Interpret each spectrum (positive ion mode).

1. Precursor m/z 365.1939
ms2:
- [347.1850, 100, "C20H27O5+ (loss of H2O)"]
- [301.1793, 44, "C19H25O3+ (loss of CH2O2 + H2O)"]
- [285.1842, 43, "C19H25O2+ (loss of CH4O4)"]
- [283.1688, 40, "C19H23O2+ (loss of CH6O4)"]
- [257.1897, 39, "C18H25O+"]
- [303.1941, 34, "C19H27O3+ (loss of CH2O3)"]
- [273.1843, 34, "C18H25O2+ (loss of C2H4O4)"]
- [348.1878, 33]
- [255.1743, 30, "C18H23O+"]
- [159.1168, 28, "C12H15+"]
- [329.1791, 28]
- [107.0868, 24]
- [233.1208, 23]
- [329.2160, 23]
Result: Ion C20H29O6+, likely [M+H]+ of C20H28O6; structure open. Confidence 0.81. tR 227 s.

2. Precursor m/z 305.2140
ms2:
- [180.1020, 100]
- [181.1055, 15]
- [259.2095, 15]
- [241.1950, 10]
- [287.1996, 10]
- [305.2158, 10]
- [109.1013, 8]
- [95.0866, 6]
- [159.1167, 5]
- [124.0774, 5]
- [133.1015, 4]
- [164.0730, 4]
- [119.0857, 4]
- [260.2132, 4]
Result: Losses from the precursor: CH2O2 to 259.2095. By mass alone: 95.0866 C7H11+. No formula scored well. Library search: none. tR 209 s.

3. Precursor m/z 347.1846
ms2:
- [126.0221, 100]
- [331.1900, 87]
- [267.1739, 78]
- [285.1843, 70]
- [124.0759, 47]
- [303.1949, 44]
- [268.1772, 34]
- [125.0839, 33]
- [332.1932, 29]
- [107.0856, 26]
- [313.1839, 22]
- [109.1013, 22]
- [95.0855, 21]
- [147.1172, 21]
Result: Composition C20H27O5+; not identified further. A better scan would help confirm this. tR 199 s.

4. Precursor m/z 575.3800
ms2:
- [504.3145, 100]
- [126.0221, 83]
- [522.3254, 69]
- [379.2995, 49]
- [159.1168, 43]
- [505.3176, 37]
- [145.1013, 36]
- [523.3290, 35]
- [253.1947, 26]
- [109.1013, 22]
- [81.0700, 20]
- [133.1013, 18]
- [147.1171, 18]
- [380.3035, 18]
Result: By mass alone: 159.1168 C12H15+, 147.1171 C11H15+, 145.1013 C11H13+, 133.1013 C10H13+, 109.1013 C8H13+, 81.0700 C6H9+. No formula scored well. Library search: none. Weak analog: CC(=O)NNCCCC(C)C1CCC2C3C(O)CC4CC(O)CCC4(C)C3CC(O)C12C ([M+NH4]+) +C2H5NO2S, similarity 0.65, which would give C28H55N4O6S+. tR 252 s.

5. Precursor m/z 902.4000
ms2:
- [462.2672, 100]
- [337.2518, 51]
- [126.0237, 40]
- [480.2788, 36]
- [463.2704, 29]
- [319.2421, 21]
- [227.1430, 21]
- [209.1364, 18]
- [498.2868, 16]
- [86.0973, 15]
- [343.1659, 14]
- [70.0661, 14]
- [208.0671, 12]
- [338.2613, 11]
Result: By mass alone: 86.0973 C5H12N+, 70.0661 C4H8N+. No formula scored well. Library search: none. tR 203 s.

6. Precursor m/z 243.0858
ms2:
- [243.0873, 100, "precursor"]
- [172.0869, 16, "C10H10N3+ (loss of C2HNO2)"]
- [216.0768, 15, "C11H10N3O2+ (loss of HCN)"]
- [198.0915, 9, "C11H10N4+•"]
- [86.0965, 7]
- [198.0699, 3]
- [170.0986, 3]
- [91.0550, 2, "C7H7+"]
- [143.0867, 2]
- [199.1496, 1]
- [81.0705, 1]
- [217.0830, 1]
- [161.0976, 1]
- [197.1353, 1]
Result: [M+H]+ of C12H10N4O2; best candidate, uncertain: lumichrome, Cc1cc2nc3[nH]c(=O)[nH]c(=O)c3nc2cc1C. Confidence 0.58. tR 180 s.
Structure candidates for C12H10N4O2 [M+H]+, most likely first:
lumichrome, Cc1cc2nc3[nH]c(=O)[nH]c(=O)c3nc2cc1C: 58%
6,9-dimethyl-1H-benzo[g]pteridine-2,4-dione, Cc1ccc(C)c2nc3c(=O)[nH]c(=O)[nH]c3nc12: 6%
Cc1cc2nc3[nH]c(=O)c(=O)[nH]c3nc2cc1C: 4%
none of these: 32%

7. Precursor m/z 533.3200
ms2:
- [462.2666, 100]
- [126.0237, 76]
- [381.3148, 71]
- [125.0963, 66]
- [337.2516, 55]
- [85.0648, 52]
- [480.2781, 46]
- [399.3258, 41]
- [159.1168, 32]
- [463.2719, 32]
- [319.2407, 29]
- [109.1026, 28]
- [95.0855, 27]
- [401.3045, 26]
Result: By mass alone: 159.1168 C12H15+, 95.0855 C7H11+. No formula scored well. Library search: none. tR 224 s.

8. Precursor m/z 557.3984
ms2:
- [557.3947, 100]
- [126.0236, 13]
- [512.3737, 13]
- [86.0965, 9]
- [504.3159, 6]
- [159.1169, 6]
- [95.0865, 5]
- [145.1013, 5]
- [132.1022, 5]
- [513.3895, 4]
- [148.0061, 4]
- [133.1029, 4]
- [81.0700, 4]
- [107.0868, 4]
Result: By mass alone: 159.1169 C12H15+, 145.1013 C11H13+, 95.0865 C7H11+, 86.0965 C5H12N+, 81.0700 C6H9+. No formula scored well. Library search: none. tR 224 s.

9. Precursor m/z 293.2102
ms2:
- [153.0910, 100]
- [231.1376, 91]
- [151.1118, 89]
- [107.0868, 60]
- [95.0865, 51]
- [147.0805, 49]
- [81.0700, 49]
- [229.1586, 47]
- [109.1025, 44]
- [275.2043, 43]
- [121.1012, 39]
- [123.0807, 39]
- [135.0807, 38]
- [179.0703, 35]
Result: By mass alone: 121.1012 C9H13+, 107.0868 C8H11+, 95.0865 C7H11+, 81.0700 C6H9+. No formula scored well. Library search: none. tR 187 s.

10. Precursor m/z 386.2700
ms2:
- [386.2695, 100, "precursor"]
- [228.0476, 49]
- [351.2324, 18, "C24H31O2+ (loss of H2O + NH3)"]
- [70.0654, 17, "C4H8N+"]
- [274.0575, 14]
- [369.2508, 14]
- [86.0965, 14, "C5H12N+"]
- [95.0855, 12, "C7H11+"]
- [180.1022, 11, "C10H14NO2+"]
- [165.0911, 10, "C10H13O2+"]
- [263.1682, 9]
- [162.0675, 9, "C10H10O2+•"]
- [311.1992, 9, "C21H27O2+ (loss of C3H9NO)"]
- [107.0856, 8, "C8H11+"]
Result: Best ion formula, uncertain: C24H36NO3+. A better scan would help confirm this. Confidence 0.70. tR 203 s.

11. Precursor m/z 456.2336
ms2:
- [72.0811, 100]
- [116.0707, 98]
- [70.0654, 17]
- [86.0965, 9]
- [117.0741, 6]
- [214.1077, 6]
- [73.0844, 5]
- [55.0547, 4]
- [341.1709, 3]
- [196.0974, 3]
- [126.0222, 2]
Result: By mass alone: 116.0707 C5H10NO2+, 86.0965 C5H12N+, 72.0811 C4H10N+, 70.0654 C4H8N+. Formula candidates: C21H34N3O8+ 0.17. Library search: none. tR 184 s.

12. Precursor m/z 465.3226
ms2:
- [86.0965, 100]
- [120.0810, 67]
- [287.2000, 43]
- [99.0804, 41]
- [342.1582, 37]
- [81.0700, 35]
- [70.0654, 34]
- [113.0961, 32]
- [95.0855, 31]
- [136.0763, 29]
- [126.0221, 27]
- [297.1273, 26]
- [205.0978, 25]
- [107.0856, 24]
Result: By mass alone: 120.0810 C8H10N+, 107.0856 C8H11+, 95.0855 C7H11+, 86.0965 C5H12N+, 81.0700 C6H9+, 70.0654 C4H8N+. No formula scored well. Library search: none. tR 196 s.

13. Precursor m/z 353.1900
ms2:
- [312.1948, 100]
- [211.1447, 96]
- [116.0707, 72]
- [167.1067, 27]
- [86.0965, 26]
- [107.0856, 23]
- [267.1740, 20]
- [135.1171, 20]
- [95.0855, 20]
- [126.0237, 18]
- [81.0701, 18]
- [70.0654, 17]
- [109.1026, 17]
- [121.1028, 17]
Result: By mass alone: 135.1171 C10H15+, 116.0707 C5H10NO2+, 107.0856 C8H11+, 95.0855 C7H11+, 86.0965 C5H12N+, 81.0701 C6H9+, 70.0654 C4H8N+. No formula scored well. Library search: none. tR 199 s.

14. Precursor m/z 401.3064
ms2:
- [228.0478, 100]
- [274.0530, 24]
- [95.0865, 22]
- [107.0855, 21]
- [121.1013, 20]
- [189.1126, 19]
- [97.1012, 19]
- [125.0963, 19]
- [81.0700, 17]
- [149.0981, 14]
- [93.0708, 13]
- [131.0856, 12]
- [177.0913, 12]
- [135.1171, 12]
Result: By mass alone: 135.1171 C10H15+, 131.0856 C10H11+, 121.1013 C9H13+, 107.0855 C8H11+, 97.1012 C7H13+, 95.0865 C7H11+, 93.0708 C7H9+, 81.0700 C6H9+. No formula scored well. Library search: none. tR 222 s.

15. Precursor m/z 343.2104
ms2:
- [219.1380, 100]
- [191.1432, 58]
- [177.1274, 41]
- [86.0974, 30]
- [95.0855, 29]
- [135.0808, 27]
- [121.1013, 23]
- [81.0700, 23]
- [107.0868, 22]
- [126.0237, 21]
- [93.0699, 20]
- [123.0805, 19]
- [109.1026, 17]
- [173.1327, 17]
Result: By mass alone: 173.1327 C13H17+, 121.1013 C9H13+, 107.0868 C8H11+, 95.0855 C7H11+, 93.0699 C7H9+, 86.0974 C5H12N+, 81.0700 C6H9+. No formula scored well. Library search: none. tR 182 s.

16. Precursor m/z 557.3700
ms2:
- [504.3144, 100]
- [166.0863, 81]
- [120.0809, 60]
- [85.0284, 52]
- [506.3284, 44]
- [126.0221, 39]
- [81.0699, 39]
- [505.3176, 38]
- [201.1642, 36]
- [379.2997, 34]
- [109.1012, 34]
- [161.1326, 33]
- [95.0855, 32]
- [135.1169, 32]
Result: By mass alone: 161.1326 C12H17+, 135.1169 C10H15+, 120.0809 C8H10N+, 109.1012 C8H13+, 95.0855 C7H11+, 85.0284 C4H5O2+, 81.0699 C6H9+. No formula scored well. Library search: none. tR 280 s.

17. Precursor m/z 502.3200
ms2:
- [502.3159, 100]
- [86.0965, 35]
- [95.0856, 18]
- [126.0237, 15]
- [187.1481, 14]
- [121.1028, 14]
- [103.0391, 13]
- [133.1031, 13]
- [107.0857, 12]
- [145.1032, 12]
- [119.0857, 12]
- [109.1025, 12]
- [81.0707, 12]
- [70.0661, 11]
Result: By mass alone: 119.0857 C9H11+, 107.0857 C8H11+, 103.0391 C4H7O3+, 95.0856 C7H11+, 86.0965 C5H12N+, 81.0707 C6H9+, 70.0661 C4H8N+. No formula scored well. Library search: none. tR 207 s.

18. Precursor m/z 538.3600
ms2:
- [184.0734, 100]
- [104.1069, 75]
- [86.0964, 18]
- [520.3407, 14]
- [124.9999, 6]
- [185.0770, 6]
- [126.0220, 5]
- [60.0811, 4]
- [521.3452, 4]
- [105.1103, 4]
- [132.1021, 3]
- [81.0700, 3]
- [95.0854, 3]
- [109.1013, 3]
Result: By mass alone: 104.1069 C5H14NO+, 86.0964 C5H12N+. No formula scored well. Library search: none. tR 270 s.

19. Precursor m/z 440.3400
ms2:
- [369.2784, 100, "C25H37O2+ (loss of H9NO3)"]
- [387.2892, 50, "C25H39O3+ (loss of 2 H2O + NH3)"]
- [370.2819, 31]
- [149.0961, 30, "C10H13O+"]
- [85.0284, 20, "C4H5O2+"]
- [95.0854, 17, "C7H11+"]
- [81.0699, 16, "C6H9+"]
- [87.0441, 16, "C4H7O2+"]
- [159.1168, 14, "C12H15+"]
- [109.1011, 14, "C8H13+"]
- [388.2936, 12]
- [145.1031, 11]
- [121.1014, 11, "C9H13+"]
- [107.0854, 11, "C8H11+"]
Result: Ion C25H46NO5+, likely [M+NH4]+ of C25H42O5; structure open. Class: Steroids and steroid derivatives. Confidence 0.97. tR 279 s.
Structure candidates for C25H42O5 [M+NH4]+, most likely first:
CC(CC(C)C1CCC2C3C(O)CC4CC(O)CCC4(C)C3CC(O)C12C)C(=O)O: 6%
CCC1C(O)C2C3CCC(C(C)CC(=O)O)C3(C)CC(O)C2C2(C)CCC(O)CC12: 4%
7-Methyl-cholic acid, CC(CCC(=O)O)C1CCC2C3C(CC(O)C12C)C1(C)CCC(O)CC1CC3(C)O: 3%
none of these: 87%

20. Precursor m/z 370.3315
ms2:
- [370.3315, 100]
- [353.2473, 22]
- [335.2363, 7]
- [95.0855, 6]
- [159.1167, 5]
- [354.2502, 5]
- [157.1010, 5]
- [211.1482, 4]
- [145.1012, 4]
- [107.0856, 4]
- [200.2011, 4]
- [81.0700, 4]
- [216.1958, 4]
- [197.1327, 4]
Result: By mass alone: 159.1167 C12H15+, 157.1010 C12H13+, 145.1012 C11H13+, 107.0856 C8H11+, 95.0855 C7H11+, 81.0700 C6H9+. No formula scored well. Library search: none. tR 226 s.

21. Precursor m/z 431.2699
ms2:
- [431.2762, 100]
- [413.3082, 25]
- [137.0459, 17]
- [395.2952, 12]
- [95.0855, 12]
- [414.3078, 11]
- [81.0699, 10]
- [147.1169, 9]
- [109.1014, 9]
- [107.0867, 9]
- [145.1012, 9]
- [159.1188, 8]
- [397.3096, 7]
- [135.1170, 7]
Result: Losses from the precursor: HCl to 395.2952. By mass alone: 147.1169 C11H15+, 145.1012 C11H13+, 135.1170 C10H15+, 109.1014 C8H13+, 107.0867 C8H11+, 95.0855 C7H11+, 81.0699 C6H9+. No formula scored well. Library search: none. tR 272 s.

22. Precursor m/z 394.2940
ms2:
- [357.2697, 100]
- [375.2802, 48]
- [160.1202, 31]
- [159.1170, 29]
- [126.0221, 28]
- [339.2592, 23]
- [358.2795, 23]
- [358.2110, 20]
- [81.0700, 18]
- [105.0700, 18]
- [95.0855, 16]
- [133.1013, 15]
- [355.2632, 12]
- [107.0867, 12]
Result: By mass alone: 159.1170 C12H15+, 133.1013 C10H13+, 107.0867 C8H11+, 105.0700 C8H9+, 95.0855 C7H11+, 81.0700 C6H9+. No formula scored well. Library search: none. tR 250 s.

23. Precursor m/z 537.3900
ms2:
- [537.3913, 100, "precursor"]
- [84.0808, 89, "C5H10N+"]
- [126.0222, 68]
- [86.0965, 63, "C5H12N+"]
- [129.1023, 55, "C6H13N2O+"]
- [130.0881, 48]
- [148.0606, 47, "C5H10NO4+"]
- [147.1155, 43]
- [148.0040, 38]
- [130.0518, 34, "C8H6N2+•"]
- [337.2516, 28]
- [501.3735, 27]
- [120.0810, 26, "C8H10N+"]
- [159.1169, 24, "C12H15+"]
Result: Ion C30H53N2O6+, likely [M+H]+ of C30H52N2O6; structure open. Class: Steroids and steroid derivatives. Confidence 0.78. tR 210 s.
Structure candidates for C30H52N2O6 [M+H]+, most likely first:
Lys-CA, CC(CCC(=O)NC(CCCCN)C(=O)O)C1CCC2C3C(O)CC4CC(O)CCC4(C)C3CC(O)C12C: 10%
Lys-bMCA, CC(CCC(=O)NC(CCCCN)C(=O)O)C1CCC2C3C(O)C(O)C4CC(O)CCC4(C)C3CCC12C (in silico): 6%
none of these: 84%

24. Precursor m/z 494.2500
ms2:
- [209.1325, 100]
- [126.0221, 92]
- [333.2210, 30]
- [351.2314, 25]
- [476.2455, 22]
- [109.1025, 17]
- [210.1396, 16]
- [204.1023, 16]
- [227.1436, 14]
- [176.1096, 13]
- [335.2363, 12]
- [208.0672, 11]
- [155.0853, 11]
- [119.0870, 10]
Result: By mass alone: 155.0853 C12H11+. No formula scored well. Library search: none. tR 224 s.

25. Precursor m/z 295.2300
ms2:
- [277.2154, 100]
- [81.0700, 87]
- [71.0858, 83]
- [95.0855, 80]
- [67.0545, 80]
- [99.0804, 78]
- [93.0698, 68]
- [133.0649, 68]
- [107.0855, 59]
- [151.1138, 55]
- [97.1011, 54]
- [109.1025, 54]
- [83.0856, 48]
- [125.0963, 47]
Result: By mass alone: 95.0855 C7H11+, 93.0698 C7H9+, 83.0856 C6H11+, 81.0700 C6H9+, 71.0858 C5H11+, 67.0545 C5H7+. No formula scored well. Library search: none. tR 295 s.

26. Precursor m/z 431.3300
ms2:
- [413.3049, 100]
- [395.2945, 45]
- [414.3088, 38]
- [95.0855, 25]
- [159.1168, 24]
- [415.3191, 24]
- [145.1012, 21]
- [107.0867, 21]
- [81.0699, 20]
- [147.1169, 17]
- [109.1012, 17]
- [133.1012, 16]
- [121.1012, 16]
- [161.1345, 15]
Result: By mass alone: 159.1168 C12H15+, 147.1169 C11H15+, 145.1012 C11H13+, 133.1012 C10H13+, 121.1012 C9H13+, 109.1012 C8H13+, 107.0867 C8H11+, 95.0855 C7H11+, 81.0699 C6H9+. No formula scored well. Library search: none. tR 267 s.

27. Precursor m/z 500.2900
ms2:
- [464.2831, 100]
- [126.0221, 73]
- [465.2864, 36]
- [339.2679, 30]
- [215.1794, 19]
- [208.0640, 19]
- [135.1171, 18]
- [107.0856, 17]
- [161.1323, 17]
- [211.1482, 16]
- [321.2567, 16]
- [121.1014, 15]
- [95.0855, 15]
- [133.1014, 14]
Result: By mass alone: 161.1323 C12H17+, 135.1171 C10H15+, 133.1014 C10H13+, 121.1014 C9H13+, 107.0856 C8H11+, 95.0855 C7H11+. No formula scored well. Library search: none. tR 246 s.

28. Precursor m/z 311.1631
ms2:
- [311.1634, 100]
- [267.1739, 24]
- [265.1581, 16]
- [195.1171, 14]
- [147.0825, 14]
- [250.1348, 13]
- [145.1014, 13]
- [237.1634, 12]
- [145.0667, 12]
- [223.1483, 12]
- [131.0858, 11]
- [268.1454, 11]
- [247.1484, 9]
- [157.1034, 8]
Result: Losses from the precursor: CO2 to 267.1739, CH2O2 to 265.1581, CH2O2 + H2O to 247.1484, C2H2O3 to 237.1634. Formula candidates: C20H23O3+ 0.87. Under C20H23O3+: peaks explained: 267.1739 C19H23O+, 265.1581 C19H21O+, 247.1484 C19H19+, 237.1634 C18H21+, 223.1483 C17H19+, 195.1171 C15H15+, 145.1014 C11H13+, 131.0858 C10H11+. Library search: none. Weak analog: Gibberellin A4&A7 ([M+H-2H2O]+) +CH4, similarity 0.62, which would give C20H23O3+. tR 191 s.

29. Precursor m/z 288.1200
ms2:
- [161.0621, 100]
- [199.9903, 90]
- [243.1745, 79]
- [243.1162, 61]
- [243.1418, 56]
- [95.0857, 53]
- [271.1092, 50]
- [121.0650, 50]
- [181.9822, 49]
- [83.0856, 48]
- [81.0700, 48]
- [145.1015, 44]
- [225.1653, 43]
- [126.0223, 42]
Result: By mass alone: 145.1015 C11H13+, 95.0857 C7H11+, 83.0856 C6H11+, 81.0700 C6H9+. No formula scored well. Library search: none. tR 181 s.

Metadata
Organism: Mus musculus
Acquired on: Q Exactive
Sample metadata: treatment: intermittent hypoxia and hypercapnia; method: RPLC positive mode Q Exactive; health: obstructive sleep apnea model; time: age 12.5 weeks; genotype: Ldlr knockout; medium: high-fat diet; material: feces
Project: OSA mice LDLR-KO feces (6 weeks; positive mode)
